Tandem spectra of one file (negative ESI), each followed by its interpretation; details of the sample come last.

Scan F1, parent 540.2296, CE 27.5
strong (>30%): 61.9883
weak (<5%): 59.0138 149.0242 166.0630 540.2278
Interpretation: Not annotated.

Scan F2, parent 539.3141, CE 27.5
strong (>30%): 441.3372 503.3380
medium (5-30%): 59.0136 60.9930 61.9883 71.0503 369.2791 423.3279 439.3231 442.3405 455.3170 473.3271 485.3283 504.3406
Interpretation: Fragment formulas: 503.3380 C30H47O6-, 485.3283 C30H45O5-, 473.3271 C29H45O5-, 441.3372 C29H45O3-, 423.3279 C29H43O2-, 71.0503 C4H7O-. Tentative composition C30H48ClO6-.

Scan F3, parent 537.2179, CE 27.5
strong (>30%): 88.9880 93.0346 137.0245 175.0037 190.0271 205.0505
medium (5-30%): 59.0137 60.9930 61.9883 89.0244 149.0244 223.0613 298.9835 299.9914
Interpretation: Tentative formulas, best first: C28H33N4O5S- (score 0.28, explains 83%). Low-mass fragments fit 93.0346 C6H5O-, 89.0244 C3H5O3-, 59.0137 C2H3O2-. Commonly read as 93.0346 (phenolate), though other structures fit.

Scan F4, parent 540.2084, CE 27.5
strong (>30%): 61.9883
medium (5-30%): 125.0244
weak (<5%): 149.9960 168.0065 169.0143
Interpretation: Tentative formulas, best first: C25H34NO12- (score 0.89, explains 100%). Assuming C25H34NO12-: main product ions: 169.0143 C7H5O5-, 125.0244 C6H5O3-.

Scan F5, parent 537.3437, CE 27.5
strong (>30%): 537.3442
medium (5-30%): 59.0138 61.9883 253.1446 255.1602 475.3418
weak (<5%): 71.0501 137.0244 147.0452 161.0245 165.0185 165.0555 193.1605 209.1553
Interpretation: Fragment formulas: 255.1602 C14H23O4-, 253.1446 C14H21O4-, 59.0138 C2H3O2-. Tentative composition C30H49O8-.

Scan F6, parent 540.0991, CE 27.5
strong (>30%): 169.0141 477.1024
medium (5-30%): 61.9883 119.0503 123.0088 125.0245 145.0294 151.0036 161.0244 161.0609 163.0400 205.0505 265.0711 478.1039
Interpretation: Tentative formulas, best first: C22H27BrN3O8- (score 0.10, explains 96%). Low-mass fragments fit 125.0245 C6H5O3-.

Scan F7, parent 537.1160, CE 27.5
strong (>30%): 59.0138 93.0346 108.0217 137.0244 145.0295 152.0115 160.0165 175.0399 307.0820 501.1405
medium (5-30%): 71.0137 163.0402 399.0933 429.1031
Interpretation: Precursor loses HCl to 501.1405. Low-mass fragments fit 93.0346 C6H5O-, 71.0137 C3H3O2-, 59.0138 C2H3O2-. Commonly read as 93.0346 (phenolate), though other structures fit.

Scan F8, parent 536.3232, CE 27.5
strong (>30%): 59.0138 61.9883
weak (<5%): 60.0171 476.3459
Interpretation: Tentative composition C29H46NO8-.

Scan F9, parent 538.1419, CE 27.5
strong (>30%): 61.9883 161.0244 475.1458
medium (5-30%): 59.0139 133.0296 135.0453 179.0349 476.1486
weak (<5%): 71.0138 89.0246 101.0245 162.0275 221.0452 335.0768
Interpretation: Tentative formulas, best first: C24H29ClN3O7S- (score 0.10, explains 100%). Low-mass fragments fit 59.0139 C2H3O2-.

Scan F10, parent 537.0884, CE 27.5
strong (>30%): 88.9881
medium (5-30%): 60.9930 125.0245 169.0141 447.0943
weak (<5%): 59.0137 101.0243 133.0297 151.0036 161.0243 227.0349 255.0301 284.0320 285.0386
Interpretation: Peaks explained: 447.0943 C21H19O11-, 125.0245 C6H5O3-, 88.9881 C2HO4-, 60.9930 CHO3-. Tentative composition C23H21O15-.

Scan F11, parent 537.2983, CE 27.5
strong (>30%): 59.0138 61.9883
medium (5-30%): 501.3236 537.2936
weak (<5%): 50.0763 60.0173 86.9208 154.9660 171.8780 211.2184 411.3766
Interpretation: Precursor loses HCl to 501.3236. Low-mass fragments fit 59.0138 C2H3O2-.

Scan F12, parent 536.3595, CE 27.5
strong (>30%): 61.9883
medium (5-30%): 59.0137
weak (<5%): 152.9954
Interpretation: Tentative composition C30H50NO7-.

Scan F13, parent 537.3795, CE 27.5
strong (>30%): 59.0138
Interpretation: Tentative composition C31H53O7-.

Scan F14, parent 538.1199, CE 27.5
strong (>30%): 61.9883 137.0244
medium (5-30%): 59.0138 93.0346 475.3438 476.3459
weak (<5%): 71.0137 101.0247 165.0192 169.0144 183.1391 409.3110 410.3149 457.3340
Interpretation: Tentative formulas, best first: C23H24NO14- (score 0.82, explains 72%). Assuming C23H24NO14-: fragment formulas: 137.0244 C7H5O3-, 93.0346 C6H5O-, 59.0138 C2H3O2-.

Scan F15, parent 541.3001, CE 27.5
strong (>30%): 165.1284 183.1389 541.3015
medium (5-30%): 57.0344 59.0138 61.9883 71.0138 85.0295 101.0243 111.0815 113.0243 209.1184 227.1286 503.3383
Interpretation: Fragment formulas: 183.1389 C11H19O2-, 165.1284 C11H17O-, 59.0138 C2H3O2-. Tentative composition C28H45O10-.

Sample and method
Organism listed for the study: Rosa multiflora
Mass spectrometer: Q Exactive
Project: Reference metabolome of Rosa multiflora, several tissues, redundant spectra removed
